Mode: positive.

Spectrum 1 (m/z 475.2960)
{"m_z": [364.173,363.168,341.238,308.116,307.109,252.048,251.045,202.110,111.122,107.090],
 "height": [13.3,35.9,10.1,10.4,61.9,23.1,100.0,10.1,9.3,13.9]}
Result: Tentative composition C28H44O4P+. Class: Organic phosphoric acids and derivatives. Confidence 0.80. RT 489 s.
Possible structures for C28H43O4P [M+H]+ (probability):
CC(C)(C)CC(C)(C)c1ccc(OP(=O)(O)Oc2ccc(C(C)(C)CC(C)(C)C)cc2)cc1 0.21
bis(4-tert-butylphenyl) 2-ethylhexyl phosphate, CCCCC(CC)COP(=O)(Oc1ccc(C(C)(C)C)cc1)Oc1ccc(C(C)(C)C)cc1 0.04
bis(2,4-ditert-butylphenyl) hydrogen phosphate, CC(C)(C)c1ccc(OP(=O)(O)Oc2ccc(C(C)(C)C)cc2C(C)(C)C)c(C(C)(C)C)c1 0.03
none of these 0.72
Fragment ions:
251.045 C12H12O4P+
307.109 C16H20O4P+

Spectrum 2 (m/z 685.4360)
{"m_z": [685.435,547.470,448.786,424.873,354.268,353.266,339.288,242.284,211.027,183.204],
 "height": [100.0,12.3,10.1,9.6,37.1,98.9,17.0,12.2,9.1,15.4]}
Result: Tentative composition C42H63NaO4P+. This ion alone may not settle the call. RT 509 s.

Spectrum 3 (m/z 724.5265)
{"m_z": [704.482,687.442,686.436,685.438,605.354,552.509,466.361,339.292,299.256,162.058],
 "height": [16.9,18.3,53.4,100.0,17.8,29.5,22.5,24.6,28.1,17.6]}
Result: Tentative composition C39H76NNaO7P+. This ion alone may not settle the call. Some main peaks are unassigned, so the spectrum may be mixed. RT 515 s.

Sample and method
Source given for the study: Homo sapiens
MS platform: maXis
Preparation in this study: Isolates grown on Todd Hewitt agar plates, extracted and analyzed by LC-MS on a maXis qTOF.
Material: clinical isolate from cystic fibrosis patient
Medium: Todd Hewitt agar
Data set: CF Strains Todd Hewitt Agar
Repository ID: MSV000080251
